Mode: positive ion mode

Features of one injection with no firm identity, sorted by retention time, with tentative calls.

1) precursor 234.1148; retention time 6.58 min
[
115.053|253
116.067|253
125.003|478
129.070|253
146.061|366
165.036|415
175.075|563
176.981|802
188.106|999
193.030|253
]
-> The ion is C13H16NO3+. Much of the strong signal is not assigned to this ion.

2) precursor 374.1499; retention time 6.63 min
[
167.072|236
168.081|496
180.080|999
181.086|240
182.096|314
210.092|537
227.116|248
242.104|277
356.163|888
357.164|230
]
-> Mass differences fit C5H8O4 to 242.104.

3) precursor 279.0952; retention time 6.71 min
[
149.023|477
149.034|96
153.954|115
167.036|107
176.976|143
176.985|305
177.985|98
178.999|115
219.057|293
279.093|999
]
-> Ion formula probably C18H16OP+. A better scan would help confirm this. Much of the strong signal is not assigned to this ion.

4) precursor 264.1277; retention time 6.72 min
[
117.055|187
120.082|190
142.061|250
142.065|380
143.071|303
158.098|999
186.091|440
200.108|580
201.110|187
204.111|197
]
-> Ion formula probably C14H18NO4+. A better scan would help confirm this. Confidence 0.61.
Assigned peaks: 200.108 C13H14NO+ (CH2O2 + H2O lost); 186.091 C12H12NO+ (C2H6O3 lost); 158.098 C11H12N+ (C3H6O4 lost); 143.071 C7H11O3+ (C7H7NO lost); 142.065 C10H8N+ (C4H10O4 lost); 120.082 C8H10N+ (C6H8O4 lost); 117.055 C5H9O3+ (C9H9NO lost)

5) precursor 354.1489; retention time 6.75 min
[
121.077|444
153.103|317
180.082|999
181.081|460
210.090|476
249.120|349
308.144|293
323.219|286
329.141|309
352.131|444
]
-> Not annotated.

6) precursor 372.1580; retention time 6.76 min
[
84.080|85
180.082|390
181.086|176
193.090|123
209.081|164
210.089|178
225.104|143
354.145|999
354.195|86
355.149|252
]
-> Ion formula probably C19H22N3O5+. Confidence 0.54.
Assigned peaks: 354.145 C19H20N3O4+ (H2O lost); 225.104 C14H13N2O+ (C5H9NO4 lost); 209.081 C11H13O4+ (C8H9N3O lost); 180.082 C13H10N+ (C6H12N2O5 lost); 84.080 C5H10N+

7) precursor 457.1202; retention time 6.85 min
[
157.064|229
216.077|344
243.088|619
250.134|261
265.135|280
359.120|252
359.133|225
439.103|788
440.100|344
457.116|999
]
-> [M+H]+ of C17H21N4O9P; best candidate, uncertain: flavin mononucleotide, Cc1cc2nc3c(O)nc(=O)nc-3n(CC(O)C(O)C(O)COP(=O)(O)O)c2cc1C. Confidence 0.58.
Assigned peaks: 457.116 C17H22N4O9P+ (precursor); 439.103 C17H20N4O8P+ (H2O lost); 359.133 C17H19N4O5+ (H3PO4 lost)
Possible structures for C17H21N4O9P [M+H]+ (probability): flavin mononucleotide, Cc1cc2nc3c(O)nc(=O)nc-3n(CC(O)C(O)C(O)COP(=O)(O)O)c2cc1C, p=0.58; other, p=0.42

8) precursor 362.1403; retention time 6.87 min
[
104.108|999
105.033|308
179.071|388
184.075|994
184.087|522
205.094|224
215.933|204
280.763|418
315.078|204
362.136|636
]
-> Low-mass fragments fit 104.108 C5H14NO+. Often a marker: 104.108 (choline); isomers are possible.

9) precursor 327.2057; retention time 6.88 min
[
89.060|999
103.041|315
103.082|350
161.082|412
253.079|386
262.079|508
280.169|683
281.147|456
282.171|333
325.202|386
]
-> Low-mass fragments fit 89.060 C4H9O2+. Often a marker: 89.060 (polyethylene glycol unit); isomers are possible.

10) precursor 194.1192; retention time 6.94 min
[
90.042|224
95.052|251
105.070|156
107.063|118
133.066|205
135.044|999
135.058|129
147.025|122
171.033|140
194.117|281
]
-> The ion is C11H16NO2+.

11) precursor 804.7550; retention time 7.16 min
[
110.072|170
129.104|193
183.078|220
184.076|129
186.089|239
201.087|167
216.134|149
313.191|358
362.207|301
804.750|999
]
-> Low-mass fragments fit 129.104 C6H13N2O+.

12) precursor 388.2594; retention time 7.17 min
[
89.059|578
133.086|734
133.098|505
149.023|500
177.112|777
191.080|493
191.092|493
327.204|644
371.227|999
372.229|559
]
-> Ion formula probably C16H38NO9+. The call may need more than this one scan.

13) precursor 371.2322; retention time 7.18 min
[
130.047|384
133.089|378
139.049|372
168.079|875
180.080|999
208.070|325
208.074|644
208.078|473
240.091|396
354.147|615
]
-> No confident match or formula.

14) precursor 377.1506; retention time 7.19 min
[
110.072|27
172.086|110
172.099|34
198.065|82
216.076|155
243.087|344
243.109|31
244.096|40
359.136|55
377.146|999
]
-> [M+H]+ of C17H20N4O6, probably Riboflavin, Cc1cc2nc3c(=O)[nH]c(=O)nc-3n(CC(O)C(O)C(O)CO)c2cc1C. Class: Pteridines and derivatives. Confidence 0.90.
Assigned peaks: 377.146 C17H21N4O6+ (precursor); 359.136 C17H19N4O5+ (H2O lost); 243.109 C9H15N4O4+ (C8H6O2 lost); 216.076 C11H10N3O2+ (C6H11NO4 lost); 198.065 C11H8N3O+ (C6H13NO5 lost); 172.099 C8H14NO3+; 172.086 C10H10N3+; 110.072 C5H8N3+
Possible structures for C17H20N4O6 [M+H]+ (probability): Riboflavin, Cc1cc2nc3c(=O)[nH]c(=O)nc-3n(CC(O)C(O)C(O)CO)c2cc1C, p=0.90; other, p=0.10

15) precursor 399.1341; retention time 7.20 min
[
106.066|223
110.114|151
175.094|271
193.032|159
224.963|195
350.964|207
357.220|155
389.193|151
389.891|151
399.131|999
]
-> The ion is C17H20N4NaO6+. This ion alone may not settle the call.

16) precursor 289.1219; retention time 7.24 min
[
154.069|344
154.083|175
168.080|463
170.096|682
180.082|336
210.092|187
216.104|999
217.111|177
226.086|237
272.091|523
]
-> Ion formula probably C15H17N2O4+. Confidence 0.59.
Assigned peaks: 272.091 C15H14NO4+ (NH3 lost); 226.086 C14H12NO2+ (CH5NO2 lost); 216.104 C13H14NO2+ (C2H3NO2 lost); 210.092 C14H12NO+ (CH5NO3 lost); 180.082 C13H10N+ (C2H7NO4 lost); 170.096 C12H12N+ (C3H5NO4 lost); 168.080 C12H10N+ (C3H7NO4 lost)

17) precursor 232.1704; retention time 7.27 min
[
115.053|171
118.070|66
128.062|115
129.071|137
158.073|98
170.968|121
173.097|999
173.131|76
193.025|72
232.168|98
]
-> Ion formula probably C15H22NO+. Confidence 0.88.
Assigned peaks: 232.168 C15H22NO+ (precursor); 173.131 C13H17+ (C2H5NO lost); 173.097 C12H13O+ (C3H9N lost); 129.071 C10H9+ (C5H13NO lost); 115.053 C9H7+ (C6H15NO lost)

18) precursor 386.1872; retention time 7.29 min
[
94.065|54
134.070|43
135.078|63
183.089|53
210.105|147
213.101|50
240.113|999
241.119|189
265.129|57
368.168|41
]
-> No annotation.

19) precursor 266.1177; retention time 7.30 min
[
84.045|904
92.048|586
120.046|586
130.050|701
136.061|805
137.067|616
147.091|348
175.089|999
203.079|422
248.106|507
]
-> Mass differences fit H2O to 248.106.

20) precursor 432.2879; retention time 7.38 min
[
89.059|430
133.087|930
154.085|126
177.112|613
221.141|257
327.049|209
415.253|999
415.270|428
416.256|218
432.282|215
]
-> Ion formula probably C18H42NO10+. A better scan would help confirm this. Confidence 0.71.
Assigned peaks: 432.282 C18H42NO10+ (precursor); 415.253 C18H39O10+ (NH3 lost); 177.112 C8H17O4+; 154.085 C8H12NO2+; 133.087 C6H13O3+; 89.059 C4H9O2+

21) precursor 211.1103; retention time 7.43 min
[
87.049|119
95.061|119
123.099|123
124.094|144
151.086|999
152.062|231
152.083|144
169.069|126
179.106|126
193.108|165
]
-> Mass differences fit C2H4O2 to 151.086. Candidate ion formulas, none certain: C10H15N2O3+ (44% of fragment height).

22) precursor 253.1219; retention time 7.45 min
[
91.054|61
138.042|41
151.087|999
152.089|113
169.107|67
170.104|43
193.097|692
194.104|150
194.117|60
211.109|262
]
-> Mass differences fit C2H2O to 211.109, C2H4O2 to 193.097. Candidate ion formulas, none certain: C12H17N2O4+ (79% of fragment height).

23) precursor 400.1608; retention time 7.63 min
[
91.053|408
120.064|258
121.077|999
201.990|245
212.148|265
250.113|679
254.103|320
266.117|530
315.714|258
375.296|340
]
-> Mass differences fit C6H10O4 to 254.103. Low-mass fragments fit 120.064 C4H10NO3+.

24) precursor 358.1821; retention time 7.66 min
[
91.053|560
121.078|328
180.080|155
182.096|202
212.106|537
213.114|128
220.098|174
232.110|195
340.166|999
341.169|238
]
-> Candidate ion formulas, none certain: C16H28N3O4S+ (88% of fragment height).

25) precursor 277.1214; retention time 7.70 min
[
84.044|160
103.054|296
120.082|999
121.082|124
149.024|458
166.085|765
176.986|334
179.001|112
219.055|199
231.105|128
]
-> Likely formula C14H16N2O4 ([M+H]+, ion C14H17N2O4+). Class: Carboxylic acids and derivatives. Confidence 0.81.
Assigned peaks: 166.085 C9H12NO2+ (C5H5NO2 lost); 149.024 C8H5O3+ (C6H12N2O lost); 120.082 C8H10N+ (C6H7NO4 lost); 103.054 C8H7+ (C6H10N2O4 lost); 84.044 C4H6NO+ (C10H11NO3 lost)

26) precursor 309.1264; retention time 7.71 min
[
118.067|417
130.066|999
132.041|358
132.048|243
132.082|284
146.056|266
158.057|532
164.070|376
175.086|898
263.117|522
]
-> Mass differences fit CH2O2 to 263.117.

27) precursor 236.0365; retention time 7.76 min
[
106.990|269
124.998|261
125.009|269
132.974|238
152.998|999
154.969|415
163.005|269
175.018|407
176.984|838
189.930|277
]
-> Ion formula probably C14H6NO3+. Possibly formed in the source. Much of the strong signal is not assigned to this ion.

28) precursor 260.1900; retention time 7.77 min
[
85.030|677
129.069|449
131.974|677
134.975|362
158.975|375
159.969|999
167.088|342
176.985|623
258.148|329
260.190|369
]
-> Low-mass fragments fit 85.030 C4H5O2+.

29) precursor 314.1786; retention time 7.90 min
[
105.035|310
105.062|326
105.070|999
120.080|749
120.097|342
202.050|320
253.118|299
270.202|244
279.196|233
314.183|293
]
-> Ion formula probably C19H24NO3+. Much of the strong signal is not assigned to this ion.

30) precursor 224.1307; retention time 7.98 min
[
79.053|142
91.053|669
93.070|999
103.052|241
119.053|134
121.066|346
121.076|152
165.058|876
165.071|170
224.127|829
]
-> The ion is C12H18NO3+. A better scan would help confirm this. Confidence 0.97.
Assigned peaks: 224.127 C12H18NO3+ (precursor); 121.066 C8H9O+ (C4H9NO2 lost); 103.052 C8H7+ (C4H11NO3 lost); 93.070 C7H9+ (C5H9NO3 lost); 91.053 C7H7+ (C5H11NO3 lost); 79.053 C6H7+ (C6H11NO3 lost)

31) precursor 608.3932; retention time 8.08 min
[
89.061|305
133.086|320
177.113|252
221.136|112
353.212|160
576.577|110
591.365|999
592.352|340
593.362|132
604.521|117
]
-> Ion formula probably C26H58NO14+. Confidence 0.69.
Assigned peaks: 592.352 C25H54NO14+ (CH4 lost); 591.365 C26H55O14+ (NH3 lost); 177.113 C8H17O4+; 133.086 C6H13O3+; 89.061 C4H9O2+

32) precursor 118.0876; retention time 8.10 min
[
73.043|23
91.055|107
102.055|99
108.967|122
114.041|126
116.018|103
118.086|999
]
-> Ion formula probably C5H12NO2+.

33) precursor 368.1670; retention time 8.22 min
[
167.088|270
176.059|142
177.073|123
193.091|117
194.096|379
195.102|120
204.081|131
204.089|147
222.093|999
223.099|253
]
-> Candidate ion formulas, none certain: C17H26N3O4S+ (85% of fragment height).

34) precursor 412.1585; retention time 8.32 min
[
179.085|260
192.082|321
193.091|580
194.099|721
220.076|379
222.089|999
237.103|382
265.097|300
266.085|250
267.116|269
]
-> Candidate ion formulas, none certain: C23H23FNO5+ (100% of fragment height).
